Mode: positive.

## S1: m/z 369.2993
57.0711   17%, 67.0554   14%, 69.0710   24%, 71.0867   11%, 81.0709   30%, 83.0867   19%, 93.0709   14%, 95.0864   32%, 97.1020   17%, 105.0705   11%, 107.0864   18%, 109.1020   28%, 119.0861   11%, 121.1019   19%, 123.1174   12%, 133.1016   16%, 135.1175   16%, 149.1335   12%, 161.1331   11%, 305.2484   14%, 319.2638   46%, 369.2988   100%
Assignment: Candidate ion formulas, none certain: C22H41O4+ 0.70. If right, neutral C22H40O4, [M+H]+. If C22H41O4+: assigned ions: 319.2638 C21H35O2+, 305.2484 C20H33O2+, 161.1331 C12H17+, 149.1335 C11H17+, 135.1175 C10H15+, 123.1174 C9H15+, 119.0861 C9H11+, 109.1020 C8H13+, 107.0864 C8H11+, 105.0705 C8H9+, 97.1020 C7H13+, 95.0864 C7H11+, 93.0709 C7H9+, 83.0867 C6H11+, 81.0709 C6H9+, 71.0867 C5H11+, 69.0710 C5H9+, 67.0554 C5H7+, 57.0711 C4H9+. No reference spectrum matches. RT 13.2 min.

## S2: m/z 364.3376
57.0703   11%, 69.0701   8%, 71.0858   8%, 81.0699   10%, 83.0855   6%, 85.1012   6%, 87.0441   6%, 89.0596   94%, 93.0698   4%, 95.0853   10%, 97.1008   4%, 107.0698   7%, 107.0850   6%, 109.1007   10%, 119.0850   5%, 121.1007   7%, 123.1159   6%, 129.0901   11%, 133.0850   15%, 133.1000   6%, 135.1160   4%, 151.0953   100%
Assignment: By mass alone: 95.0853 C7H11+, 89.0596 C4H9O2+, 87.0441 C4H7O2+, 85.1012 C6H13+, 83.0855 C6H11+, 81.0699 C6H9+, 71.0858 C5H11+, 69.0701 C5H9+, 57.0703 C4H9+. No formula scored well. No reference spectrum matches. RT 12.5 min.

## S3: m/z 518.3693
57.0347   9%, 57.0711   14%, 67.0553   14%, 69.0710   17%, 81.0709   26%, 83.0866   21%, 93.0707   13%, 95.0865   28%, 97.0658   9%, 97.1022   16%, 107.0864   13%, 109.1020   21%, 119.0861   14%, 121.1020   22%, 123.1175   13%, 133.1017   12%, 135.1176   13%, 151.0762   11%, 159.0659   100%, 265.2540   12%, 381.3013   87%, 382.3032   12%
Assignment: Candidate ion formulas, none certain: C27H52NO8+ 0.59. If C27H52NO8+: assigned ions: 381.3013 C23H41O4+, 265.2540 C18H33O+, 159.0659 C7H11O4+, 151.0762 C9H11O2+, 135.1176 C10H15+, 123.1175 C9H15+, 119.0861 C9H11+, 109.1020 C8H13+, 107.0864 C8H11+, 97.1022 C7H13+, 97.0658 C6H9O+, 95.0865 C7H11+, 93.0707 C7H9+, 83.0866 C6H11+, 81.0709 C6H9+, 69.0710 C5H9+, 67.0553 C5H7+, 57.0711 C4H9+, 57.0347 C3H5O+. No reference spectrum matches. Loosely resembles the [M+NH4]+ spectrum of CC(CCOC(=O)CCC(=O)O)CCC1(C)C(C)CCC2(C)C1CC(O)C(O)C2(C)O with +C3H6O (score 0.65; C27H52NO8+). RT 13.1 min.

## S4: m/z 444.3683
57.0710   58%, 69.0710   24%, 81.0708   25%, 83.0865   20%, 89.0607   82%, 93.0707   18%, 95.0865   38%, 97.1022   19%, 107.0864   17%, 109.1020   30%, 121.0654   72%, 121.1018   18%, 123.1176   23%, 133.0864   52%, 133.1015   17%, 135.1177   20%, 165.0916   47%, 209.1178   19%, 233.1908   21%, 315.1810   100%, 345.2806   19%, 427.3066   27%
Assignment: C25H50NO5+; most likely C25H46O5 as [M+NH4]+. No structure assigned. (p = 0.86). RT 13.3 min.
Peaks: 57.0710 = C4H9+ | 69.0710 = C5H9+ | 81.0708 = C6H9+ | 83.0865 = C6H11+ | 93.0707 = C7H9+ | 95.0865 = C7H11+ | 97.1022 = C7H13+ | 107.0864 = C8H11+ | 109.1020 = C8H13+ | 121.0654 = C8H9O+ | 123.1176 = C9H15+ | 135.1177 = C10H15+ | 165.0916 = C10H13O2+ | 209.1178 = C12H17O3+ | 233.1908 = C16H25O+ | 345.2806 = C23H37O2+

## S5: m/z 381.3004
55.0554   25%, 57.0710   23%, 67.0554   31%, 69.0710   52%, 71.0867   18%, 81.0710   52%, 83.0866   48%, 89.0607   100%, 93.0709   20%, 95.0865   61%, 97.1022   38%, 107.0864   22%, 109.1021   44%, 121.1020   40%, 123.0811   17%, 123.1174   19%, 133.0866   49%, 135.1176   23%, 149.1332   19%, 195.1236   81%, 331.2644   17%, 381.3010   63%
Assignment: By mass alone: 149.1332 C11H17+, 135.1176 C10H15+, 123.1174 C9H15+, 109.1021 C8H13+, 107.0864 C8H11+, 97.1022 C7H13+, 95.0865 C7H11+, 93.0709 C7H9+, 89.0607 C4H9O2+. No formula scored well. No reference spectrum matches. RT 13.2 min.

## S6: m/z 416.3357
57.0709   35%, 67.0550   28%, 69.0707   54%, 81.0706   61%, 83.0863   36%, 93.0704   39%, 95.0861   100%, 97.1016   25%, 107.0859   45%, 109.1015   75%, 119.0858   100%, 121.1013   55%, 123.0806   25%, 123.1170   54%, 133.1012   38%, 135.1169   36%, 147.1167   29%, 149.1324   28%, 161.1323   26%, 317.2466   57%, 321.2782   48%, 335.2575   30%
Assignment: C23H46NO5+; most likely C23H42O5 as [M+NH4]+. No structure assigned. (p = 0.82). RT 12.6 min.
Peaks: 57.0709 = C4H9+ | 67.0550 = C5H7+ | 69.0707 = C5H9+ | 81.0706 = C6H9+ | 83.0863 = C6H11+ | 93.0704 = C7H9+ | 95.0861 = C7H11+ | 97.1016 = C7H13+ | 107.0859 = C8H11+ | 109.1015 = C8H13+ | 119.0858 = C9H11+ | 123.1170 = C9H15+ | 135.1169 = C10H15+ | 147.1167 = C11H15+ | 149.1324 = C11H17+ | 161.1323 = C12H17+

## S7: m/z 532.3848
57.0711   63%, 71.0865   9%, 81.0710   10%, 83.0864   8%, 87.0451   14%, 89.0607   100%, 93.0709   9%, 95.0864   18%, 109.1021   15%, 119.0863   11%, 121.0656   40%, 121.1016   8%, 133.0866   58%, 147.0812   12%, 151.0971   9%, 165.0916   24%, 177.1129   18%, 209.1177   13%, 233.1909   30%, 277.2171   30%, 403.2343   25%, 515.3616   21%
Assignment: [M+NH4]+ of C28H50O8; best candidate, uncertain: CC(C)(C)CC(C)(C)c1ccc(OCCOCCOCCOCCOCCOCCOCCO)cc1. (p = 0.63). RT 12.8 min.
Peaks: 57.0711 = C4H9+ | 71.0865 = C5H11+ | 81.0710 = C6H9+ | 83.0864 = C6H11+ | 87.0451 = C4H7O2+ | 93.0709 = C7H9+ | 95.0864 = C7H11+ | 109.1021 = C8H13+ | 119.0863 = C9H11+ | 121.0656 = C8H9O+ | 147.0812 = C10H11O+ | 151.0971 = C6H15O4+ | 165.0916 = C10H13O2+ | 209.1177 = C12H17O3+ | 233.1909 = C16H25O+ | 277.2171 = C18H29O2+ | 403.2343 = C20H35O8+ | 515.3616 = C28H51O8+
Ranked candidates for C28H50O8 [M+NH4]+: CC(C)(C)CC(C)(C)c1ccc(OCCOCCOCCOCCOCCOCCOCCO)cc1 (63%) | something else (37%)

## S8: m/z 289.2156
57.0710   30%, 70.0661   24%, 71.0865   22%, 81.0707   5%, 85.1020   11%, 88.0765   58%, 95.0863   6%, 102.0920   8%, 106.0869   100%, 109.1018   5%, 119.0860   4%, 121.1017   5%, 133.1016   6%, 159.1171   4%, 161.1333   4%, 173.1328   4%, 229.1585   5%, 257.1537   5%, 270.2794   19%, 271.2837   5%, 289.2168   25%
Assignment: By mass alone: 109.1018 C8H13+, 95.0863 C7H11+, 88.0765 C4H10NO+, 85.1020 C6H13+, 71.0865 C5H11+, 70.0661 C4H8N+. No formula scored well. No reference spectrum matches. RT 12.6 min.

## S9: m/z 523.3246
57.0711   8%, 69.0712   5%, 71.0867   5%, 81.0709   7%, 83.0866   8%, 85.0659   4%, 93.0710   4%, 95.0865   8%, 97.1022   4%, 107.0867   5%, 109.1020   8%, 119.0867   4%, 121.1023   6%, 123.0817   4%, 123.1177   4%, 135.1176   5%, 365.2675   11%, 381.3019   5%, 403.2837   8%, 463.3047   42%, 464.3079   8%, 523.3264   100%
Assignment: Losses from the precursor: C2H4O2 to 463.3047. By mass alone: 135.1176 C10H15+, 123.1177 C9H15+, 119.0867 C9H11+, 109.1020 C8H13+, 97.1022 C7H13+, 95.0865 C7H11+, 83.0866 C6H11+, 81.0709 C6H9+. No formula scored well. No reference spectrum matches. RT 13.3 min.

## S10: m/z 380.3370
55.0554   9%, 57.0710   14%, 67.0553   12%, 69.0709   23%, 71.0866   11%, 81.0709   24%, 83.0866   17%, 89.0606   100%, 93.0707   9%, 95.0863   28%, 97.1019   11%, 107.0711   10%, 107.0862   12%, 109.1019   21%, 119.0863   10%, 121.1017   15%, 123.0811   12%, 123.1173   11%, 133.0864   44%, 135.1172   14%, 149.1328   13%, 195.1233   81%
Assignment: [M+NH4]+ of C20H42O5; probably 3,6,9,12-Tetraoxatetracosan-1-ol, CCCCCCCCCCCCOCCOCCOCCOCCO or a near isomer. (p = 0.82). RT 13.1 min.
Peaks: 55.0554 = C4H7+ | 57.0710 = C4H9+ | 67.0553 = C5H7+ | 69.0709 = C5H9+ | 71.0866 = C5H11+ | 81.0709 = C6H9+ | 83.0866 = C6H11+ | 93.0707 = C7H9+ | 95.0863 = C7H11+ | 97.1019 = C7H13+ | 107.0711 = C4H11O3+ | 107.0862 = C8H11+ | 109.1019 = C8H13+ | 119.0863 = C9H11+ | 123.1173 = C9H15+ | 135.1172 = C10H15+ | 149.1328 = C11H17+ | 195.1233 = C8H19O5+
Ranked candidates for C20H42O5 [M+NH4]+: 3,6,9,12-Tetraoxatetracosan-1-ol, CCCCCCCCCCCCOCCOCCOCCOCCO (43%) | something else (57%)

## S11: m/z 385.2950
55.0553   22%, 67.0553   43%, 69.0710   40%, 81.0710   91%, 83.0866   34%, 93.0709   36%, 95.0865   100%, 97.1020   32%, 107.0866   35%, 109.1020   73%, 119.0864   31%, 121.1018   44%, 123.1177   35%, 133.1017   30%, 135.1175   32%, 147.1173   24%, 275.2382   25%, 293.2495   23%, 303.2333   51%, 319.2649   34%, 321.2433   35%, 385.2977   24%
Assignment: C22H41O5+; most likely C22H40O5 as [M+H]+. No structure assigned. (p = 0.80). RT 13.3 min.
Peaks: 55.0553 = C4H7+ | 67.0553 = C5H7+ | 69.0710 = C5H9+ | 81.0710 = C6H9+ | 83.0866 = C6H11+ | 93.0709 = C7H9+ | 95.0865 = C7H11+ | 97.1020 = C7H13+ | 107.0866 = C8H11+ | 109.1020 = C8H13+ | 119.0864 = C9H11+ | 123.1177 = C9H15+ | 135.1175 = C10H15+ | 147.1173 = C11H15+ | 275.2382 = C19H31O+ | 293.2495 = C19H33O2+ | 303.2333 = C20H31O2+ | 319.2649 = C21H35O2+ | 321.2433 = C20H33O3+ | 385.2977 = C22H41O5+ precursor

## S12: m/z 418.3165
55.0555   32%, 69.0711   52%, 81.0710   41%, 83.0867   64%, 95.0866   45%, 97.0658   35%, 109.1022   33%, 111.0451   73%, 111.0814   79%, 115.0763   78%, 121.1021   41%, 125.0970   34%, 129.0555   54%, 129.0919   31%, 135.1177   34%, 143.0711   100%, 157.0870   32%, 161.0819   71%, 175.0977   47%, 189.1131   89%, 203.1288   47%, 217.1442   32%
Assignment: C22H44NO6+; most likely C22H40O6 as [M+NH4]+. No structure assigned. (p = 0.82). RT 13.4 min.
Peaks: 55.0555 = C4H7+ | 69.0711 = C5H9+ | 81.0710 = C6H9+ | 83.0867 = C6H11+ | 95.0866 = C7H11+ | 97.0658 = C6H9O+ | 109.1022 = C8H13+ | 111.0451 = C6H7O2+ | 111.0814 = C7H11O+ | 115.0763 = C6H11O2+ | 125.0970 = C8H13O+ | 129.0555 = C6H9O3+ | 129.0919 = C7H13O2+ | 135.1177 = C10H15+ | 143.0711 = C7H11O3+ | 157.0870 = C8H13O3+ | 161.0819 = C7H13O4+ | 175.0977 = C8H15O4+ | 189.1131 = C9H17O4+ | 203.1288 = C10H19O4+ | 217.1442 = C11H21O4+

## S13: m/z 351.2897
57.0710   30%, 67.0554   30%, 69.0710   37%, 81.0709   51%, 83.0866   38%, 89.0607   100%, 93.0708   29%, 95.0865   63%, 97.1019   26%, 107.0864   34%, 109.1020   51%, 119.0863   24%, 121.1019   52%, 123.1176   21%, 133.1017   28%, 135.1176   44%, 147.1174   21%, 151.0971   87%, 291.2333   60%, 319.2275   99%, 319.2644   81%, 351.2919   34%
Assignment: Tentative composition C22H39O3+. (p = 0.83). RT 13.1 min.
Peaks: 57.0710 = C4H9+ | 67.0554 = C5H7+ | 69.0710 = C5H9+ | 81.0709 = C6H9+ | 83.0866 = C6H11+ | 93.0708 = C7H9+ | 95.0865 = C7H11+ | 97.1019 = C7H13+ | 107.0864 = C8H11+ | 109.1020 = C8H13+ | 119.0863 = C9H11+ | 123.1176 = C9H15+ | 135.1176 = C10H15+ | 147.1174 = C11H15+ | 291.2333 = C19H31O2+ | 319.2644 = C21H35O2+ | 351.2919 = C22H39O3+ precursor

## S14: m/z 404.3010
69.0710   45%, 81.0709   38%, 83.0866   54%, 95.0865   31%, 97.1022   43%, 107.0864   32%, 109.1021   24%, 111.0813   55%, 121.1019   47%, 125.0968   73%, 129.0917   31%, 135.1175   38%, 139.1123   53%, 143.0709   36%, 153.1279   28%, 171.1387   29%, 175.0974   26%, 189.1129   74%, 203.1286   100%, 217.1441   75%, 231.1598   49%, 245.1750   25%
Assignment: C21H42NO6+; most likely C21H38O6 as [M+NH4]+. No structure assigned. (p = 0.88). RT 12.8 min.
Peaks: 69.0710 = C5H9+ | 81.0709 = C6H9+ | 83.0866 = C6H11+ | 95.0865 = C7H11+ | 97.1022 = C7H13+ | 107.0864 = C8H11+ | 109.1021 = C8H13+ | 111.0813 = C7H11O+ | 125.0968 = C8H13O+ | 129.0917 = C7H13O2+ | 135.1175 = C10H15+ | 139.1123 = C9H15O+ | 143.0709 = C7H11O3+ | 153.1279 = C10H17O+ | 171.1387 = C10H19O2+ | 175.0974 = C8H15O4+ | 189.1129 = C9H17O4+ | 203.1286 = C10H19O4+ | 217.1441 = C11H21O4+ | 231.1598 = C12H23O4+ | 245.1750 = C13H25O4+

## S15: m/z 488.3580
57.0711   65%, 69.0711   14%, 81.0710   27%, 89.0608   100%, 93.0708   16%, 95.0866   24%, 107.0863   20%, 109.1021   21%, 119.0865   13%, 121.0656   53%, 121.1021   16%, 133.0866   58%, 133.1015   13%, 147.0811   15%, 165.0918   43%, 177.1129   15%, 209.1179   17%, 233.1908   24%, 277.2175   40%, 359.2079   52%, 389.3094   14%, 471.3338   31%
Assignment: Tentatively CC(C)(C)CC(C)(C)c1ccc(OCCOCCOCCOCCOCCOCCO)cc1 or a related isomer (C26H46O7, [M+NH4]+). (p = 0.52). RT 13.2 min.
Peaks: 57.0711 = C4H9+ | 69.0711 = C5H9+ | 81.0710 = C6H9+ | 93.0708 = C7H9+ | 95.0866 = C7H11+ | 107.0863 = C8H11+ | 109.1021 = C8H13+ | 119.0865 = C9H11+ | 121.0656 = C8H9O+ | 147.0811 = C10H11O+ | 165.0918 = C10H13O2+ | 209.1179 = C12H17O3+ | 233.1908 = C16H25O+ | 359.2079 = C18H31O7+ | 471.3338 = C26H47O7+
Ranked candidates for C26H46O7 [M+NH4]+: CC(C)(C)CC(C)(C)c1ccc(OCCOCCOCCOCCOCCOCCO)cc1 (41%) | something else (59%)

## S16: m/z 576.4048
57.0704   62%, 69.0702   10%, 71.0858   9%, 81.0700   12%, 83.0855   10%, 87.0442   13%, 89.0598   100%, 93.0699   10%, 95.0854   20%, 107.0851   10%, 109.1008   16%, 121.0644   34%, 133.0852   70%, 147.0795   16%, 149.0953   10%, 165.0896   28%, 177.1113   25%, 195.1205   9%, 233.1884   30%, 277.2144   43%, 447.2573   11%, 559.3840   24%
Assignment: By mass alone: 95.0854 C7H11+, 93.0699 C7H9+, 89.0598 C4H9O2+, 87.0442 C4H7O2+, 83.0855 C6H11+, 81.0700 C6H9+, 71.0858 C5H11+, 69.0702 C5H9+, 57.0704 C4H9+. No formula scored well. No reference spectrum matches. RT 12.5 min.

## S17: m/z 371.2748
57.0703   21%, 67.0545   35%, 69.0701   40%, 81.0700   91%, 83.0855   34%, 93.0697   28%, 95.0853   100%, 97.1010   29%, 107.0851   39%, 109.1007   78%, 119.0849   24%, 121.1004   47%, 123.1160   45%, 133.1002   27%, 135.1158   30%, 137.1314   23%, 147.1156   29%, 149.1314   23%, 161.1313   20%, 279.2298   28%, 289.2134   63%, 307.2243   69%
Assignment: By mass alone: 93.0697 C7H9+, 83.0855 C6H11+, 81.0700 C6H9+, 69.0701 C5H9+, 67.0545 C5H7+, 57.0703 C4H9+. No formula scored well. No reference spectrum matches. RT 12.5 min.

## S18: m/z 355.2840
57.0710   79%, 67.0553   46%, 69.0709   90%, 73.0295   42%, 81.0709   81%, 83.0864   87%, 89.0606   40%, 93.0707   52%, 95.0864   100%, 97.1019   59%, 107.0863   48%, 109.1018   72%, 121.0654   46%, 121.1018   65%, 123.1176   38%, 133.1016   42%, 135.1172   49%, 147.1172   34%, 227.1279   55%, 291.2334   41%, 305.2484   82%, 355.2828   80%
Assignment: By mass alone: 147.1172 C11H15+, 135.1172 C10H15+, 123.1176 C9H15+, 121.0654 C8H9O+, 109.1018 C8H13+, 107.0863 C8H11+, 97.1019 C7H13+, 95.0864 C7H11+, 93.0707 C7H9+, 89.0606 C4H9O2+, 83.0864 C6H11+, 81.0709 C6H9+. No formula scored well. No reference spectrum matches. RT 13.3 min.

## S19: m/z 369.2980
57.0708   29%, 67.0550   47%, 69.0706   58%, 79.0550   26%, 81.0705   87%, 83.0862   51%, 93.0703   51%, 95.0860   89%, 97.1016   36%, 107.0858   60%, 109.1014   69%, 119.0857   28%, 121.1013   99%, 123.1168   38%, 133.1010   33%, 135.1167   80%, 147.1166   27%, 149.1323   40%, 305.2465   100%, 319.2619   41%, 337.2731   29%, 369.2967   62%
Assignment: Losses from the precursor: CH4O to 337.2731. By mass alone: 123.1168 C9H15+, 119.0857 C9H11+, 109.1014 C8H13+, 107.0858 C8H11+, 97.1016 C7H13+, 95.0860 C7H11+, 93.0703 C7H9+, 83.0862 C6H11+, 81.0705 C6H9+, 79.0550 C6H7+, 69.0706 C5H9+, 67.0550 C5H7+, 57.0708 C4H9+. No formula scored well. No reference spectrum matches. RT 12.6 min.

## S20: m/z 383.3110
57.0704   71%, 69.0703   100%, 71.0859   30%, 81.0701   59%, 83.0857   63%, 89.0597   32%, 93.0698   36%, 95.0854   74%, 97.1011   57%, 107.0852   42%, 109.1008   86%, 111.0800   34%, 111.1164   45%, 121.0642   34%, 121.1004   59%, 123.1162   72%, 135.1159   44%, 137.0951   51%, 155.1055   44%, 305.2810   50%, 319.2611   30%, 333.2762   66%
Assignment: By mass alone: 97.1011 C7H13+, 95.0854 C7H11+, 93.0698 C7H9+, 89.0597 C4H9O2+, 83.0857 C6H11+, 81.0701 C6H9+, 71.0859 C5H11+, 69.0703 C5H9+, 57.0704 C4H9+. No formula scored well. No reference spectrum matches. RT 12.5 min.

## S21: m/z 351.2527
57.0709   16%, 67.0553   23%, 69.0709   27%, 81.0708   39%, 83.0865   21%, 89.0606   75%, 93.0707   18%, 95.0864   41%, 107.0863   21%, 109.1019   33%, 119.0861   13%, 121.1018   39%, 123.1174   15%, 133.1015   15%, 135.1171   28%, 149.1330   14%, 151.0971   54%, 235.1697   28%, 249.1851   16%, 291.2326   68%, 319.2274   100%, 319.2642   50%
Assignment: C21H35O4+; most likely C21H34O4 as [M+H]+. No structure assigned. This scan alone may not settle the call. (p = 0.73). RT 13.2 min.
Peaks: 57.0709 = C4H9+ | 67.0553 = C5H7+ | 69.0709 = C5H9+ | 81.0708 = C6H9+ | 83.0865 = C6H11+ | 93.0707 = C7H9+ | 95.0864 = C7H11+ | 107.0863 = C8H11+ | 109.1019 = C8H13+ | 119.0861 = C9H11+ | 123.1174 = C9H15+ | 135.1171 = C10H15+ | 149.1330 = C11H17+ | 151.0971 = C6H15O4+ | 235.1697 = C15H23O2+ | 249.1851 = C16H25O2+ | 291.2326 = C19H31O2+ | 319.2274 = C20H31O3+

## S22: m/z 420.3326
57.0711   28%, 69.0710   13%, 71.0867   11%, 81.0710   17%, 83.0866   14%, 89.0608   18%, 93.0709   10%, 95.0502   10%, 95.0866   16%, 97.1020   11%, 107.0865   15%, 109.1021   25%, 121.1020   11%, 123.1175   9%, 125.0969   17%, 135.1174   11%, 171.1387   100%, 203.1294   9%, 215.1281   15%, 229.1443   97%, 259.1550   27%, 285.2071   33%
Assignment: C22H46NO6+; most likely C22H42O6 as [M+NH4]+. No structure assigned. (p = 0.78). RT 13.0 min.
Peaks: 57.0711 = C4H9+ | 69.0710 = C5H9+ | 71.0867 = C5H11+ | 81.0710 = C6H9+ | 83.0866 = C6H11+ | 93.0709 = C7H9+ | 95.0502 = C6H7O+ | 95.0866 = C7H11+ | 97.1020 = C7H13+ | 107.0865 = C8H11+ | 109.1021 = C8H13+ | 123.1175 = C9H15+ | 125.0969 = C8H13O+ | 135.1174 = C10H15+ | 171.1387 = C10H19O2+ | 203.1294 = C10H19O4+ | 215.1281 = C11H19O4+ | 229.1443 = C12H21O4+

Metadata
Source given for the study: environmental samples
Preparation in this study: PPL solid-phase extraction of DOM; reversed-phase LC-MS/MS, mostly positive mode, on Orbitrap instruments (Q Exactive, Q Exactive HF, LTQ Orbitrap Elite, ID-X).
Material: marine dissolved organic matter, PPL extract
Method: laboratory 12
Extract: PPL solid-phase extraction
Study: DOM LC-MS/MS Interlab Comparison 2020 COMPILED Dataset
